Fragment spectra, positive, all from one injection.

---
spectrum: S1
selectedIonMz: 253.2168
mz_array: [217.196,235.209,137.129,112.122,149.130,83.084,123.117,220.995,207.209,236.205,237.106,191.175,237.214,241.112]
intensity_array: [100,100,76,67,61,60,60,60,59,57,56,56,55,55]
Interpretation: Best ion formula, uncertain: C16H29O2+. Much of the strong signal is not assigned to this ion. tR 5.8 min.

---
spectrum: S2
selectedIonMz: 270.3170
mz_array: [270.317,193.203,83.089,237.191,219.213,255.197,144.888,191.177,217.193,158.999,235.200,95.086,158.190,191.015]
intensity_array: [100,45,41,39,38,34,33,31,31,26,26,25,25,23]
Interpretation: Best ion formula, uncertain: C18H40N+. A better scan would help confirm this. Much of the strong signal is not assigned to this ion. tR 5.7 min.

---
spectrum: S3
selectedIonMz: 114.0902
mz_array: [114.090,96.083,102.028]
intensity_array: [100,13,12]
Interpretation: Best ion formula, uncertain: C6H12NO+. A better scan would help confirm this. tR 4.9 min.

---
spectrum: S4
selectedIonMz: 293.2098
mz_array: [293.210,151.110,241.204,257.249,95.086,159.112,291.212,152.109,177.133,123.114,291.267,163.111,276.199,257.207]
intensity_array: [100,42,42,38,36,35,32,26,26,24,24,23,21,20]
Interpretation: Best ion formula, uncertain: C18H29O3+. The call may need more than this one scan. Much of the strong signal is not assigned to this ion. tR 5.8 min.

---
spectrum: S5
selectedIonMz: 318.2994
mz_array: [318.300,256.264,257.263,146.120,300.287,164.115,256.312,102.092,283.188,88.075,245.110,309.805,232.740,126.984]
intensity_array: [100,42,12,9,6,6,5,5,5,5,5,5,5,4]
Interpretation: Best ion formula, uncertain: C18H40NO3+. tR 4.8 min.

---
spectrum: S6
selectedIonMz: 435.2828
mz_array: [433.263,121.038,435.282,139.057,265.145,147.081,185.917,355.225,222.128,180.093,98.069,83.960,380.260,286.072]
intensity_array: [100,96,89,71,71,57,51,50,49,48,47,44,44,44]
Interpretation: Best ion formula, uncertain: C24H39N2O5+. A better scan would help confirm this. tR 5.2 min.

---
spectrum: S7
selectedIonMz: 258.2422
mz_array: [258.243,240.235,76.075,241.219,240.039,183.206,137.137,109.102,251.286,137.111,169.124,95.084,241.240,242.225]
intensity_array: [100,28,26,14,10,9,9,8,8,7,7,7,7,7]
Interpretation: Likely formula C15H31NO2 ([M+H]+, ion C15H32NO2+). tR 5.7 min.

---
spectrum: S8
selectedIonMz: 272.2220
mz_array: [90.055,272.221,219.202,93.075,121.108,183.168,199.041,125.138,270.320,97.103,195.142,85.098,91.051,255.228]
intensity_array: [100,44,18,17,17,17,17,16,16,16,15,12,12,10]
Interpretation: Likely formula C15H29NO3 ([M+H]+, ion C15H30NO3+). tR 5.9 min.

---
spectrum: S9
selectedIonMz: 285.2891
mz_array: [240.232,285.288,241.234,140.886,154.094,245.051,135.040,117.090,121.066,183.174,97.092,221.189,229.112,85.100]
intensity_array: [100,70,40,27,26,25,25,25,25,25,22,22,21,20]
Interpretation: Composition C17H37N2O+; not identified further. A better scan would help confirm this. tR 4.9 min.

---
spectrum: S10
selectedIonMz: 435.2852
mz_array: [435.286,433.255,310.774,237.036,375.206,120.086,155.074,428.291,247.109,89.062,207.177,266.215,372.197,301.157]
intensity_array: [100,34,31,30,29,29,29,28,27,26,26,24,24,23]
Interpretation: Best ion formula, uncertain: C24H39N2O5+. A better scan would help confirm this. tR 5.5 min.

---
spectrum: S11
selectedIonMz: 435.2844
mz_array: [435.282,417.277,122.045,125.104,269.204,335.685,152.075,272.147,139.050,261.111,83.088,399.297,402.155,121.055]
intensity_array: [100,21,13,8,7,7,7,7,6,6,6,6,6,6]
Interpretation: Best ion formula, uncertain: C24H39N2O5+. A better scan would help confirm this. tR 5.3 min.

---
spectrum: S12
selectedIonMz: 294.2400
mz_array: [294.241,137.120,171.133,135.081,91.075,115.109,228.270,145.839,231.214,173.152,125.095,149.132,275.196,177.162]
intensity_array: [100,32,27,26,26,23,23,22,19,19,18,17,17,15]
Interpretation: Best ion formula, uncertain: C16H33NNaO2+. This ion alone may not settle the call. tR 5.0 min.

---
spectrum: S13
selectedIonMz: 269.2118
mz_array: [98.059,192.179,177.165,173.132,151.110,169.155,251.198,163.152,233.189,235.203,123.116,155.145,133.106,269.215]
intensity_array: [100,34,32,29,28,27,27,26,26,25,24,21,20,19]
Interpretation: Best ion formula, uncertain: C16H29O3+. A better scan would help confirm this. Much of the strong signal is not assigned to this ion. tR 5.8 min.

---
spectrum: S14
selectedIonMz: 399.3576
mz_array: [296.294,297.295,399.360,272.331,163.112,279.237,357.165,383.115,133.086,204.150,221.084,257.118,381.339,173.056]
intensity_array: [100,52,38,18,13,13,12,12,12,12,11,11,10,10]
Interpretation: Best ion formula, uncertain: C23H47N2O3+. tR 6.0 min.

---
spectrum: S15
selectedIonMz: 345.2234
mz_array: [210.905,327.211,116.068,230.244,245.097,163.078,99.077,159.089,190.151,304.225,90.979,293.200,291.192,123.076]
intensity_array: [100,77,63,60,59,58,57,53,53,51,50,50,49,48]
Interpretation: Neutral losses: H2O to 327.211, 3 H2O to 291.192. No formula scored well. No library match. tR 5.2 min.

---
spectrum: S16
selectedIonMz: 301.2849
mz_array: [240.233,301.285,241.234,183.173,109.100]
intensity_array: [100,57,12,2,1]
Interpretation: [M+H]+ of C17H36N2O2; probably lauramidopropyl dimethylamine oxide, CCCCCCCCCCCC(=O)NCCC[N+](C)(C)[O-] or a near isomer. Likely class: Fatty Acyls. tR 4.9 min.
Peak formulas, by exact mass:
- 301.285 = C17H37N2O2+ (precursor)
- 240.233 = C15H30NO+
Chance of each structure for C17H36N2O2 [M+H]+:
- lauramidopropyl dimethylamine oxide, CCCCCCCCCCCC(=O)NCCC[N+](C)(C)[O-] (0.76)
- something else (0.24)

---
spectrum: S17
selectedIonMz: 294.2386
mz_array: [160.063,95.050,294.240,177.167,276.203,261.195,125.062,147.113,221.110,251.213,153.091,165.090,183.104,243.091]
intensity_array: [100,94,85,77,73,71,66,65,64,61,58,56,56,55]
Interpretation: Composition C16H33NNaO2+; not identified further. This ion alone may not settle the call. Much of the strong signal is not assigned to this ion. tR 5.0 min.

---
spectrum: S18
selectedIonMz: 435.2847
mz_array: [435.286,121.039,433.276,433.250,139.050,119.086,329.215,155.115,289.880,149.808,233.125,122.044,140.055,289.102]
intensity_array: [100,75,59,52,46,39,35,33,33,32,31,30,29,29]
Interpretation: By mass alone: 119.086 C9H11+. No formula scored well. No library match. tR 4.9 min.

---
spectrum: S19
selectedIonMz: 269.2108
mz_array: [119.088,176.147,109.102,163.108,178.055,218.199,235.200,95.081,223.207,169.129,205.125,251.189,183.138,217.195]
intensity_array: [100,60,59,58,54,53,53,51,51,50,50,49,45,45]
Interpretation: Composition C16H29O3+; not identified further. A better scan would help confirm this. Much of the strong signal is not assigned to this ion. tR 6.0 min.

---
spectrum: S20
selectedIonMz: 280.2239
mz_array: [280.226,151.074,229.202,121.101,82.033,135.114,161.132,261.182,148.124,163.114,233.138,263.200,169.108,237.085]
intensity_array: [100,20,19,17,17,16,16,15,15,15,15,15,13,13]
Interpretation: Best ion formula, uncertain: C15H31NNaO2+. This ion alone may not settle the call. tR 5.7 min.
Peak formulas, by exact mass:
- 280.226 = C15H31NNaO2+ (precursor)
- 263.200 = C15H28NaO2+
- 161.132 = C12H17+
- 121.101 = C9H13+

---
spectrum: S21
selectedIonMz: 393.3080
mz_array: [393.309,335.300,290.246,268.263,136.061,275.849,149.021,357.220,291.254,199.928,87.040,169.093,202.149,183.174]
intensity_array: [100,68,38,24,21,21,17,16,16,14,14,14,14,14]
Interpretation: Best ion formula, uncertain: C21H42N2NaO3+. This ion alone may not settle the call. tR 5.4 min.

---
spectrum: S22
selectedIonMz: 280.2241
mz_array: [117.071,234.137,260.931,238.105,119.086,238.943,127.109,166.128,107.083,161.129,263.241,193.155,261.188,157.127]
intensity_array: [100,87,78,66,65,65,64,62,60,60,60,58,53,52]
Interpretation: No formula scored well. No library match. tR 5.8 min.

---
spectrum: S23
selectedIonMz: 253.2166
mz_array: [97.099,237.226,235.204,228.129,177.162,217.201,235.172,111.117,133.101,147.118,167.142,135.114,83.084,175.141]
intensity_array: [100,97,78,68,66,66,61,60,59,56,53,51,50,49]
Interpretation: Best ion formula, uncertain: C16H29O2+. Much of the strong signal is not assigned to this ion. tR 5.9 min.

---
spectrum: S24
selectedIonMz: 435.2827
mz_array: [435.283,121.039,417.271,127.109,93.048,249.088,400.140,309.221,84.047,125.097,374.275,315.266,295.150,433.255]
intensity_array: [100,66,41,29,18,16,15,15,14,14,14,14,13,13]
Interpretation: Best ion formula, uncertain: C24H39N2O5+. A better scan would help confirm this. tR 5.3 min.

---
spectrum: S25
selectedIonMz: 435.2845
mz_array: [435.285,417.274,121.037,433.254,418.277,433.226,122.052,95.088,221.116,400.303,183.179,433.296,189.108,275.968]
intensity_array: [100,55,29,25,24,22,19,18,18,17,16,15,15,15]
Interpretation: Best ion formula, uncertain: C24H39N2O5+. A better scan would help confirm this. tR 5.5 min.

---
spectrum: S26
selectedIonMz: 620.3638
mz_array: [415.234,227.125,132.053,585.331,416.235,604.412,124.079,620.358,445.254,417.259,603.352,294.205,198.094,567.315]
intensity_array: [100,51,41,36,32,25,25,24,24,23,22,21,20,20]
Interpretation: Composition C30H54NO12+; not identified further. A better scan would help confirm this. tR 5.4 min.

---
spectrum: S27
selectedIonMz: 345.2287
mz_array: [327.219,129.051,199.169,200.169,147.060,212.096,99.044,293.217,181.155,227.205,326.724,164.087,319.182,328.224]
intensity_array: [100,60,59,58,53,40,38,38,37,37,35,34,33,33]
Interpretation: Best ion formula, uncertain: C18H33O6+. A better scan would help confirm this. Much of the strong signal is not assigned to this ion. tR 5.3 min.

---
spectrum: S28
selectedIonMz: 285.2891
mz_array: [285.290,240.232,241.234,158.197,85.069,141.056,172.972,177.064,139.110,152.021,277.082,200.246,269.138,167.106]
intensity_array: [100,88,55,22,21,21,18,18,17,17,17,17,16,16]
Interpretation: Composition C17H37N2O+; not identified further. A better scan would help confirm this. Much of the strong signal is not assigned to this ion. tR 4.8 min.

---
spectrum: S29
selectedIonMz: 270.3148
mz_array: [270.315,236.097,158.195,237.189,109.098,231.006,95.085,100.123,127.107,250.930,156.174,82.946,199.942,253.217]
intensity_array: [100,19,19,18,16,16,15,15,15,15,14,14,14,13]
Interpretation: Best ion formula, uncertain: C18H40N+. A better scan would help confirm this. Much of the strong signal is not assigned to this ion. tR 5.7 min.

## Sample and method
Sample origin: Homo sapiens
Instrument: maXis
Treatment: personal products resumed
Method: C18 positive ESI, maXis Q-TOF
Material: skin swab, Arm
Clinical group: healthy
Time: week 9
Dataset: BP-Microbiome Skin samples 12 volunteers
